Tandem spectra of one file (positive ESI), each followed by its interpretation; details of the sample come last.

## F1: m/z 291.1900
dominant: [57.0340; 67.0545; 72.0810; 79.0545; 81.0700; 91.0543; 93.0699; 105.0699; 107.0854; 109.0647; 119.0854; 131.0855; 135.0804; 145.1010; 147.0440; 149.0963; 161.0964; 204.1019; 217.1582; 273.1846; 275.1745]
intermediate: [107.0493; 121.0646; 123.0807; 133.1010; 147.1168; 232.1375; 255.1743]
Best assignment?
Fragments with one fitting formula: 147.1168 C11H15+, 145.1010 C11H13+, 133.1010 C10H13+, 131.0855 C10H11+, 119.0854 C9H11+, 107.0854 C8H11+, 105.0699 C8H9+, 93.0699 C7H9+, 91.0543 C7H7+, 81.0700 C6H9+, 79.0545 C6H7+, 72.0810 C4H10N+, 67.0545 C5H7+, 57.0340 C3H5O+. No confident formula. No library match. tR 187 s.

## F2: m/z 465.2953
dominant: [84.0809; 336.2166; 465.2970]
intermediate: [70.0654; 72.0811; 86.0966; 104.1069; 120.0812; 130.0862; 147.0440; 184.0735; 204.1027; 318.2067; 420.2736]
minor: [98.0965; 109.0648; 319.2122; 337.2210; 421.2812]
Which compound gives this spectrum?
Precursor loses CH3NO to 420.2736. Candidate ion formulas, none certain: C25H41N2O6+ (score 0.72, explains 94%). Under C25H41N2O6+: main product ions: 420.2736 C24H38NO5+, 336.2166 C19H30NO4+, 318.2067 C19H28NO3+, 204.1027 C12H14NO2+, 147.0440 C9H7O2+, 130.0862 C6H12NO2+, 120.0812 C8H10N+, 109.0648 C7H9O+, 104.1069 C5H14NO+, 98.0965 C6H12N+, 86.0966 C5H12N+, 84.0809 C5H10N+, 72.0811 C4H10N+, 70.0654 C4H8N+. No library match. tR 187 s.

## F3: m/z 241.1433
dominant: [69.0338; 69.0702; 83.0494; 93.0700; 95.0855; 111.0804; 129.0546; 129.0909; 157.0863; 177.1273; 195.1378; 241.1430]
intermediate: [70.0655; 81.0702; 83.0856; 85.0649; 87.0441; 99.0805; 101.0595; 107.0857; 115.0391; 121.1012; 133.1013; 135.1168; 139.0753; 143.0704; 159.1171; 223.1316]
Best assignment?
Precursor loses CH2O2 to 195.1378, CH2O2 + H2O to 177.1273, C6H10O4 to 95.0855. Fragments with one fitting formula: 157.0863 C8H13O3+, 143.0704 C7H11O3+, 135.1168 C10H15+, 133.1013 C10H13+, 129.0909 C7H13O2+, 129.0546 C6H9O3+, 121.1012 C9H13+, 115.0391 C5H7O3+, 111.0804 C7H11O+, 107.0857 C8H11+, 101.0595 C5H9O2+, 99.0805 C6H11O+, 95.0855 C7H11+, 93.0700 C7H9+, 87.0441 C4H7O2+, 85.0649 C5H9O+, 83.0856 C6H11+, 83.0494 C5H7O+, 81.0702 C6H9+, 70.0655 C4H8N+, 69.0702 C5H9+, 69.0338 C4H5O+. No confident formula. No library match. tR 188 s.

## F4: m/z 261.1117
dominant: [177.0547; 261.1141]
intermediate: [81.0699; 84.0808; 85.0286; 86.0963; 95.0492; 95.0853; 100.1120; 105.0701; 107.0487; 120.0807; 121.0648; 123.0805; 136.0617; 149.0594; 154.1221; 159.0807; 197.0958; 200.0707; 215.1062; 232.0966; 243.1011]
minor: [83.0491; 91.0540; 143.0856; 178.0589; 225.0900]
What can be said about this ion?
Precursor loses H2O to 243.1011, CH2O2 + H2O to 197.0958. Fragments with one fitting formula: 154.1221 C9H16NO+, 143.0856 C11H11+, 123.0805 C8H11O+, 121.0648 C8H9O+, 120.0807 C8H10N+, 107.0487 C7H7O+, 105.0701 C8H9+, 100.1120 C6H14N+, 95.0853 C7H11+, 95.0492 C6H7O+, 91.0540 C7H7+, 86.0963 C5H12N+, 85.0286 C4H5O2+, 84.0808 C5H10N+, 83.0491 C5H7O+, 81.0699 C6H9+. No confident formula. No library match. tR 188 s.

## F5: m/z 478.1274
dominant: [228.0478 [C13H10NOS+]; 229.0318 [C13H9O2S+]; 331.0742 [C16H15N2O4S+]]
intermediate: [76.0218 [C2H6NS+]; 84.0445 [C4H6NO+]; 99.0803 [C6H11O+]; 130.0498 [C5H8NO3+]; 135.0804 [C9H11O+]; 153.0910 [C9H13O2+]; 162.0220 [C5H8NO3S+]; 179.0485; 200.0704; 203.0734 [C9H15O3S+]; 228.1052 [C11H18NO2S+]; 230.0633 [C13H12NOS+]; 246.0583 [C13H12NO2S+]; 246.1149; 313.1214; 331.1323 [C20H17N3O2+•]; 332.0769; 403.0955 [C19H19N2O6S+]]
minor: [107.0854 [C8H11+]; 187.1443; 197.0835; 210.0947 [C11H16NOS+]; 233.0588; 403.1525]
Identity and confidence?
[M+H]+ of C21H23N3O8S; a weak lead is CC1=C(SCC(NC(=O)CCC(N)C(=O)O)C(=O)NCC(=O)O)C(=O)c2ccccc2C1=O or something close to it. Class: Carboxylic acids and derivatives. This scan alone may not settle the call. Estimated probability 0.51. tR 188 s.
Candidates for C21H23N3O8S [M+H]+, with the chance of each: CC1=C(SCC(NC(=O)CCC(N)C(=O)O)C(=O)NCC(=O)O)C(=O)c2ccccc2C1=O 0.30 | CC1=C(SCC(NC(=O)C(N)CCC(=O)O)C(=O)NCC(=O)O)C(=O)c2ccccc2C1=O 0.10 | something else 0.60

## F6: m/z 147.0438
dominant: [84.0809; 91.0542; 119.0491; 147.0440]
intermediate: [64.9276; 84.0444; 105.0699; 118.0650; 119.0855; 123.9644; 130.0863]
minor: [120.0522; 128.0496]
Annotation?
Precursor loses CO to 119.0491. Fragments with one fitting formula: 91.0542 C7H7+, 84.0809 C5H10N+, 84.0444 C4H6NO+. No confident formula. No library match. tR 189 s.

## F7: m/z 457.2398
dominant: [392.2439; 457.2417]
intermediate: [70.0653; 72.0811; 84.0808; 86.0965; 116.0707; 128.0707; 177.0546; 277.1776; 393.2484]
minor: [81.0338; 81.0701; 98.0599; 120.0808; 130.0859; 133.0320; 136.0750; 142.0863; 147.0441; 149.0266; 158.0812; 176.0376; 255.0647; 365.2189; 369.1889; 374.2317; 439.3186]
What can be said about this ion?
Precursor loses C6H12O6 to 277.1776. Fragments with one fitting formula: 158.0812 C7H12NO3+, 142.0863 C7H12NO2+, 130.0859 C6H12NO2+, 128.0707 C6H10NO2+, 120.0808 C8H10N+, 116.0707 C5H10NO2+, 98.0599 C5H8NO+, 86.0965 C5H12N+, 84.0808 C5H10N+, 81.0701 C6H9+, 81.0338 C5H5O+, 72.0811 C4H10N+, 70.0653 C4H8N+. No confident formula. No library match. tR 189 s.

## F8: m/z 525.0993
dominant: [277.0468 [C15H10NaO4+]; 481.1104 [C23H22NaO10+]]
intermediate: [255.0655 [C15H11O4+]; 278.0502; 439.1001 [C21H20NaO9+]; 482.1128; 525.1012 [C24H22NaO12+ precursor]]
minor: [147.0440 [C9H7O2+]]
What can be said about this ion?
[M+Na]+ of C24H22O12; probably Malonyldaidzin, O=C(O)CC(=O)OCC1OC(Oc2ccc3c(=O)c(-c4ccc(O)cc4)coc3c2)C(O)C(O)C1O or a near isomer. Estimated probability 0.82. tR 190 s.
Candidates for C24H22O12 [M+Na]+, with the chance of each: Malonyldaidzin, O=C(O)CC(=O)OCC1OC(Oc2ccc3c(=O)c(-c4ccc(O)cc4)coc3c2)C(O)C(O)C1O 0.43 | O=C(O)CC(=O)OCC1OC(Oc2cc(O)c3c(=O)c(-c4ccccc4)coc3c2)C(O)C(O)C1O 0.07 | something else 0.50

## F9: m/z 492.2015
dominant: [197.0834; 228.0479 [C13H10NOS+]; 229.0317 [C13H9O2S+]; 230.0634 [C13H12NOS+]; 345.0905 [C17H17N2O4S+]; 345.1477 [C15H25N2O5S+]]
intermediate: [76.0218 [C2H6NS+]; 84.0445 [C4H6NO+]; 90.0549 [C3H8NO2+]; 126.0549 [C6H8NO2+]; 144.0657 [C6H10NO3+]; 158.0271 [C6H8NO2S+]; 176.0378 [C6H10NO3S+]; 181.0610 [C8H9N2O3+]; 193.0641; 200.0699; 210.0944 [C11H16NOS+]; 228.1055 [C11H18NO2S+]; 231.0667; 246.0584 [C13H12NO2S+]; 285.0690; 327.1369 [C15H23N2O4S+]; 331.0806 [C9H19N2O9S+]; 346.0938; 403.0957; 403.1530 [C17H27N2O7S+]]
minor: [130.0499 [C5H8NO3+]; 246.1144]
Annotation?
Ion formula probably C20H34N3O9S+. This scan alone may not settle the call. Estimated probability 0.57. tR 190 s.

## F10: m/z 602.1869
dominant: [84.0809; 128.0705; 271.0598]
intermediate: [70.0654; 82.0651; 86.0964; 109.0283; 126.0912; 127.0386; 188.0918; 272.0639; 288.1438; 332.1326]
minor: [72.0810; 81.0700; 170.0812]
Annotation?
Candidate ion formulas, none certain: C29H32NO13+ (score 0.66, explains 96%). Under C29H32NO13+: fragments: 332.1326 C14H22NO8+, 288.1438 C13H22NO6+, 271.0598 C15H11O5+, 188.0918 C8H14NO4+, 170.0812 C8H12NO3+, 127.0386 C6H7O3+, 109.0283 C6H5O2+, 81.0700 C6H9+. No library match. tR 190 s.

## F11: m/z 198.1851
dominant: [69.0702 [C5H9+]; 86.0965 [C5H12N+]; 130.1226 [C7H16NO+]; 140.0468; 198.1852 [C12H24NO+ precursor]]
intermediate: [60.0811 [C3H10N+]; 67.0545 [C5H7+]; 70.0654 [C4H8N+]; 71.0493 [C4H7O+]; 72.0809 [C4H10N+]; 74.0966 [C4H12N+]; 81.0699 [C6H9+]; 84.0808 [C5H10N+]; 91.0541 [C7H7+]; 95.0492 [C6H7O+]; 95.0604; 95.0854 [C7H11+]; 123.0440; 124.1122 [C8H14N+]; 142.1225 [C8H16NO+]; 143.0859; 155.0708; 180.1751 [C12H22N+]; 181.0495; 181.0653]
minor: [100.0755 [C5H10NO+]; 107.0853 [C8H11+]]
Best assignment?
Ion formula probably C12H24NO+. Estimated probability 0.53. tR 191 s.

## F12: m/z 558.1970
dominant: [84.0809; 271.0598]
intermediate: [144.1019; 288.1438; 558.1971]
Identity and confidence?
Candidate ion formulas, none certain: C28H32NO11+ (score 0.73, explains 88%). Under C28H32NO11+: fragments: 288.1438 C13H22NO6+, 271.0598 C15H11O5+. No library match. tR 191 s.

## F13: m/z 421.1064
dominant: [84.0445 [C4H6NO+]; 122.0270 [C3H8NO2S+]; 203.0735 [C9H15O3S+]; 229.0320 [C13H9O2S+]; 246.0581 [C13H12NO2S+]; 275.0368 [C14H11O4S+]; 292.0637 [C14H14NO4S+]]
intermediate: [70.0655 [C4H8N+]; 84.0809 [C5H10N+]; 86.0966 [C5H12N+]; 88.0393 [C3H6NO2+]; 99.0443 [C5H7O2+]; 99.0803 [C6H11O+]; 130.0503 [C5H8NO3+]; 135.0802 [C9H11O+]; 137.0595 [C8H9O2+]; 153.0911 [C9H13O2+]; 171.1018 [C9H15O3+]; 200.0710 [C12H10NO2+]; 203.0154 [C11H7O2S+]; 205.0315 [C11H9O2S+]; 212.0701 [C13H10NO2+]; 228.1052; 257.0261 [C14H9O3S+]; 274.0533 [C14H12NO3S+]; 274.1099 [C18H14N2O+•]; 292.1175 [C15H18NO5+]; 378.2381]
Annotation?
Ion C19H21N2O7S+, likely [M+H]+ of C19H20N2O7S; structure open. Class: Carboxylic acids and derivatives. Estimated probability 0.84. tR 191 s.
Candidates for C19H20N2O7S [M+H]+, with the chance of each: CC1=C(SCC(NC(=O)CCC(N)C(=O)O)C(=O)O)C(=O)c2ccccc2C1=O (in silico) 0.15 | NC(CCC(=O)SCC(N=Cc1cc(O)c2ccccc2c1O)C(=O)O)C(=O)O (in silico) 0.03 | NC(CCC(=O)NC(CSCC1=CC(=O)c2ccccc2C1=O)C(=O)O)C(=O)O (in silico) 0.03 | something else 0.79

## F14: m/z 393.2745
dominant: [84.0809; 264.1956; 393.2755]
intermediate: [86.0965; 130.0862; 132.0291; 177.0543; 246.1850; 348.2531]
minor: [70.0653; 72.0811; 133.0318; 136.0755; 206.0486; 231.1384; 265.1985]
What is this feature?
Precursor loses CH3NO to 348.2531. Candidate ion formulas, none certain: C22H37N2O4+ (score 0.73, explains 82%). If right, neutral C22H36N2O4, [M+H]+. Under C22H37N2O4+: assigned ions: 348.2531 C21H34NO3+, 264.1956 C16H26NO2+, 246.1850 C16H24NO+, 231.1384 C15H19O2+, 177.0543 C10H9O3+, 136.0755 C8H10NO+, 132.0291 C4H6NO4+, 130.0862 C6H12NO2+, 86.0965 C5H12N+, 84.0809 C5H10N+, 72.0811 C4H10N+, 70.0653 C4H8N+. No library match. tR 192 s.

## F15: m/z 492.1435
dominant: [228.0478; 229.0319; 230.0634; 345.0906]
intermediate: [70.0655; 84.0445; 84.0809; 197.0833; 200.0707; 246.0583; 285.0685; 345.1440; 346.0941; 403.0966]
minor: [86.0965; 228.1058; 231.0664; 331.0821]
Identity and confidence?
Fragments with one fitting formula: 84.0809 C5H10N+, 84.0445 C4H6NO+, 70.0655 C4H8N+. Candidate ion formulas, none certain: C22H26N3O8S+ (score 0.11, explains 100%). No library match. tR 192 s.

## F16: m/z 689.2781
dominant: [70.0654 [C4H8N+]; 72.0810 [C4H10N+]; 84.0808 [C5H10N+]; 86.0965 [C5H12N+]; 127.0388 [C6H7O3+]; 162.0544 [C9H8NO2+]; 179.0556; 345.1420 [C16H22N2NaO5+]; 361.1153]
intermediate: [84.0446 [C4H6NO+]; 85.0284 [C4H5O2+]; 103.0389 [C4H7O3+]; 109.0282 [C6H5O2+]; 129.1027 [C6H13N2O+]; 145.0285 [C9H5O2+]; 145.0496 [C6H9O4+]; 146.0606 [C9H8NO+]; 163.0596; 177.0549 [C10H9O3+]; 221.0647; 227.0548; 317.1245 [C15H17N4O4+]; 334.1292 [C17H20NO6+]; 360.1067 [C18H18NO7+]; 393.1426 [C20H22N2NaO5+]; 517.1780 [C23H30N2NaO10+]; 657.2514 [C33H38N4NaO9+]; 689.2800 [C34H42N4NaO10+ precursor]]
Annotation?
Ion formula probably C34H42N4NaO10+. This ion alone may not settle the call. Estimated probability 0.71. tR 192 s.

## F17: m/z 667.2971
dominant: [337.1180 [C19H17N2O4+]; 338.1246; 369.1447 [C20H21N2O5+]]
intermediate: [70.0655 [C4H8N+]; 84.0808 [C5H10N+]; 86.0966 [C5H12N+]; 122.0605 [C7H8NO+]; 140.0707 [C7H10NO2+]; 162.0548 [C9H8NO2+]; 164.0707 [C9H10NO2+]; 166.0863 [C9H12NO2+]; 174.0549 [C10H8NO2+]; 190.0502 [C10H8NO3+]; 204.0655 [C11H10NO3+]; 279.1111; 287.1372; 297.1228 [C17H17N2O3+]; 309.1234 [C18H17N2O3+]; 310.1297; 311.1374; 312.1444 [C15H22NO6+]; 313.1164; 339.1323 [C16H21NO7+•]; 370.1498; 371.1604 [C20H23N2O5+]; 452.2184 [C25H30N3O5+]; 478.1974 [C26H28N3O6+]; 510.2231 [C27H32N3O7+]]
Identity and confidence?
Ion formula probably C34H43N4O10+. Estimated probability 0.72. tR 193 s.

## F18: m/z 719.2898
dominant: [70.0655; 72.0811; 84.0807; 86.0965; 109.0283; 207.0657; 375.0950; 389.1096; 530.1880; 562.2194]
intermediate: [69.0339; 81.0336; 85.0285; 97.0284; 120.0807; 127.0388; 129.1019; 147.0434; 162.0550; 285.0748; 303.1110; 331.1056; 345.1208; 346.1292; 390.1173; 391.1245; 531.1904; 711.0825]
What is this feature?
Fragments with one fitting formula: 129.1019 C6H13N2O+, 127.0388 C6H7O3+, 120.0807 C8H10N+, 109.0283 C6H5O2+, 97.0284 C5H5O2+, 86.0965 C5H12N+, 85.0285 C4H5O2+, 84.0807 C5H10N+, 81.0336 C5H5O+, 72.0811 C4H10N+, 70.0655 C4H8N+, 69.0339 C4H5O+. No confident formula. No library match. tR 194 s.

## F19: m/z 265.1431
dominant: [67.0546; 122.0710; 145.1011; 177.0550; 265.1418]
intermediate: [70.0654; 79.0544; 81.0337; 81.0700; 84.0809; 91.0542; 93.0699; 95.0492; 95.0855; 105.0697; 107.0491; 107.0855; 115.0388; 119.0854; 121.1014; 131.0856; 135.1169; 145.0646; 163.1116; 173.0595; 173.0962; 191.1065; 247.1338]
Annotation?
Precursor loses H2O to 247.1338, C6H10O4 to 119.0854. Fragments with one fitting formula: 163.1116 C11H15O+, 145.1011 C11H13+, 135.1169 C10H15+, 131.0856 C10H11+, 122.0710 C6H8N3+, 121.1014 C9H13+, 119.0854 C9H11+, 115.0388 C5H7O3+, 107.0855 C8H11+, 107.0491 C7H7O+, 105.0697 C8H9+, 95.0855 C7H11+, 95.0492 C6H7O+, 93.0699 C7H9+, 91.0542 C7H7+, 84.0809 C5H10N+, 81.0700 C6H9+, 81.0337 C5H5O+, 79.0544 C6H7+, 70.0654 C4H8N+, 67.0546 C5H7+. No confident formula. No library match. tR 194 s.

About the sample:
Source given for the study: C57BL/6N
MS platform: Q Exactive
Extract: methanol-water (1:1)
Time: pre sleep deprivation
Material: control food
Latitude and longitude as deposited: 42.06 N, 87.67 W
Method: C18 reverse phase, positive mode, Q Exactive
Project: ONR Primary - Stool
